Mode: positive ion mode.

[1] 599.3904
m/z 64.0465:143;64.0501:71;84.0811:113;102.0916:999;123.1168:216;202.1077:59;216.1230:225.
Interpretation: Low-mass fragments fit 123.1168 C9H15+, 102.0916 C5H12NO+, 84.0811 C5H10N+. Formula: undetermined. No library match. It comes off at 1.7 min.

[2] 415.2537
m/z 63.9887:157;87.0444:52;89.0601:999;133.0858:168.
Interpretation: Low-mass fragments fit 89.0601 C4H9O2+, 87.0444 C4H7O2+. Commonly read as 89.0601 (polyethylene glycol unit), though other structures fit. Formula: undetermined. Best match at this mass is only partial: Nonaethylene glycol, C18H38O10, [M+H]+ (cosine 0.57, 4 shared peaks). It comes off at 1.7 min.

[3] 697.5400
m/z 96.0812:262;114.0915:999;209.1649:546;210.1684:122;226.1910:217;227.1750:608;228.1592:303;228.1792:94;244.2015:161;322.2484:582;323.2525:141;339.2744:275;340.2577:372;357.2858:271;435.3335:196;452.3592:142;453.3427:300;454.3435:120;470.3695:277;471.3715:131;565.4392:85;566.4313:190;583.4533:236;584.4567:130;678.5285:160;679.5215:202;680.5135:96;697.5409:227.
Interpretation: Ion C36H70N7O6+, likely [M+H]+ of C36H69N7O6; structure open. The selected precursor is its M+1 isotope peak. Confidence 0.74. It comes off at 1.8 min.

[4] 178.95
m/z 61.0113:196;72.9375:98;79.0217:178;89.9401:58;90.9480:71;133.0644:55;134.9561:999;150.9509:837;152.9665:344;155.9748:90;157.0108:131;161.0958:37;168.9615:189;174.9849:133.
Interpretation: Likely inorganic or metal-containing ion. Confidence 0.80. It comes off at 1.8 min.

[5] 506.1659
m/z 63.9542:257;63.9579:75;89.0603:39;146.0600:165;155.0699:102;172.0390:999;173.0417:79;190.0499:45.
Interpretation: Formula: undetermined. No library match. It comes off at 1.7 min.

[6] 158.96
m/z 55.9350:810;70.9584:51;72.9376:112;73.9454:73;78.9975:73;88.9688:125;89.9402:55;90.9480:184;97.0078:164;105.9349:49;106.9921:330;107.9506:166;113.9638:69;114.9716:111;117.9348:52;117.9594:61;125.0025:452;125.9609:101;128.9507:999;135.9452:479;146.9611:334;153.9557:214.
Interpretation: Likely inorganic or metal-containing ion. Confidence 0.80. It comes off at 1.7 min.

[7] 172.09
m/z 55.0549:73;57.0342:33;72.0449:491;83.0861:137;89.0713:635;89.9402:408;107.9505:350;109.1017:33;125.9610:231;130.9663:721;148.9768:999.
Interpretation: Low-mass fragments fit 83.0861 C6H11+, 55.0549 C4H7+. Formula: undetermined. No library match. It comes off at 1.7 min.

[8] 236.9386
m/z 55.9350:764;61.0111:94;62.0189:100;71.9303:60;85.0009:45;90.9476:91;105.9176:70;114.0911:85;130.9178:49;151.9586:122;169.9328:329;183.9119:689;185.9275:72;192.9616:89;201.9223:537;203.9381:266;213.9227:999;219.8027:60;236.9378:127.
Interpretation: Likely inorganic or metal-containing ion. Confidence 0.80. It comes off at 1.8 min.

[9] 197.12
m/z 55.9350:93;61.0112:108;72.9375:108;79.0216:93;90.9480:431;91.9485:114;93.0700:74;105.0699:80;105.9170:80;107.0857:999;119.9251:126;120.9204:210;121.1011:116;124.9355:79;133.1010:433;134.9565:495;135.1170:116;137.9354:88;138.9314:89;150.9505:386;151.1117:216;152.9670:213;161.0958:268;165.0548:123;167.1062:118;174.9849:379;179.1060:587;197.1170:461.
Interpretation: Formula: undetermined. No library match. It comes off at 1.8 min.

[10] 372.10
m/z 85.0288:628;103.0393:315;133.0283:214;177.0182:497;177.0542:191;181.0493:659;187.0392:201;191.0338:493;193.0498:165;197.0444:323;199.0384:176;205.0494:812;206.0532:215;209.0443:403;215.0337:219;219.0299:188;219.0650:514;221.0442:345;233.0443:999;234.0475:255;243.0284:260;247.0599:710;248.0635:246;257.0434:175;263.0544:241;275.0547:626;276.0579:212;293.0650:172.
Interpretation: Ion C16H19O10+, likely [M+H]+ of C16H18O10; structure open. The selected precursor is its M+1 isotope peak. Confidence 0.89. It comes off at 1.8 min.

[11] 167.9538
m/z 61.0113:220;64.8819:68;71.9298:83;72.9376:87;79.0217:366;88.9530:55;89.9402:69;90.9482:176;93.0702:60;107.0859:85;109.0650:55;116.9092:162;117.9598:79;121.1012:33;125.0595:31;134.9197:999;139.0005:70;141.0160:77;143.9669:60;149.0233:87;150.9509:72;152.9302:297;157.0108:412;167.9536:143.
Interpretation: Likely iron adduct ion: FeC2H8O3S+. Confidence 0.97. It comes off at 1.8 min.

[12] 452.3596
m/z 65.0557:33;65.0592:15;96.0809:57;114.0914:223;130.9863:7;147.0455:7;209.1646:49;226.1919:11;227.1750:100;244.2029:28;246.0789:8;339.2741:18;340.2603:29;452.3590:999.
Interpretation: Low-mass fragments fit 114.0914 C6H12NO+, 96.0809 C6H10N+. Formula: undetermined. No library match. It comes off at 1.7 min.

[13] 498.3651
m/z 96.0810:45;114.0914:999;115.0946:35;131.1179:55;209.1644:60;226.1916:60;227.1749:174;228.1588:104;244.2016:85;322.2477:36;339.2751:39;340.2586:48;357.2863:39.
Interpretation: Low-mass fragments fit 131.1179 C6H15N2O+, 114.0914 C6H12NO+. Formula: undetermined. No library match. It comes off at 1.8 min.

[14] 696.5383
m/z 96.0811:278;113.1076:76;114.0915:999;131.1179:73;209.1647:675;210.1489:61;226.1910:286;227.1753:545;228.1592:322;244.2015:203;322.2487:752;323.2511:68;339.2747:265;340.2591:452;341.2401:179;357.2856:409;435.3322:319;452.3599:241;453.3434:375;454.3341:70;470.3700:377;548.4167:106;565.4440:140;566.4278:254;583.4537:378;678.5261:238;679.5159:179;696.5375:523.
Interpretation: Low-mass fragments fit 131.1179 C6H15N2O+, 114.0915 C6H12NO+, 113.1076 C6H13N2+, 96.0811 C6H10N+. Formula: undetermined. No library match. It comes off at 1.8 min.

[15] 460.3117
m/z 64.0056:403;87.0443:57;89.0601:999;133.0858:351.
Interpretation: Low-mass fragments fit 89.0601 C4H9O2+, 87.0443 C4H7O2+. Commonly read as 89.0601 (polyethylene glycol unit), though other structures fit. Formula: undetermined. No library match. It comes off at 1.7 min.

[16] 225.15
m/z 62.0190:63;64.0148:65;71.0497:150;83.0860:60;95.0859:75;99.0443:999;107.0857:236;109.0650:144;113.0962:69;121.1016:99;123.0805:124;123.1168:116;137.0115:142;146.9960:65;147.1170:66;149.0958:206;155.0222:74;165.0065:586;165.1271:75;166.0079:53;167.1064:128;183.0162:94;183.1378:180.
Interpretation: Low-mass fragments fit 123.1168 C9H15+, 123.0805 C8H11O+, 113.0962 C7H13O+, 109.0650 C7H9O+, 107.0857 C8H11+, 99.0443 C5H7O2+, 95.0859 C7H11+, 83.0860 C6H11+, 71.0497 C4H7O+. Formula: undetermined. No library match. It comes off at 1.7 min.

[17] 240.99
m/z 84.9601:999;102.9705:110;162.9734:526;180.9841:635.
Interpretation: Likely inorganic or metal-containing ion. Confidence 0.80. It comes off at 1.7 min.

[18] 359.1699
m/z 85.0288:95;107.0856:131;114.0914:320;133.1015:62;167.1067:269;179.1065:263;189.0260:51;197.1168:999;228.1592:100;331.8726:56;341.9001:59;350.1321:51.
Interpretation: Low-mass fragments fit 114.0914 C6H12NO+, 107.0856 C8H11+, 85.0288 C4H5O2+. Formula: undetermined. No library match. It comes off at 1.8 min.

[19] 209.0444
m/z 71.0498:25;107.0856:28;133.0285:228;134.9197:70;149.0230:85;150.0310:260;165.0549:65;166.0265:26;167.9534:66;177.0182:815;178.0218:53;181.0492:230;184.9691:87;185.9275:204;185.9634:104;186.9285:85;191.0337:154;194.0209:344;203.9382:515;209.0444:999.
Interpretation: Formula: undetermined. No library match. It comes off at 1.8 min.

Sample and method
Organism or sample type: Euphorbiaceae
MS platform: Q-Exactive Plus
Preparation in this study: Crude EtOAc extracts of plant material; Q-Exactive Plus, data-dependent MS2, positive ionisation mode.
Setting: New Caledonia
Method: Q-Exactive Plus, ddMS2, positive mode
Material: plant crude extract
Extract: ethyl acetate
Data set: New Caledonian Euphorbiaceae part1
MassIVE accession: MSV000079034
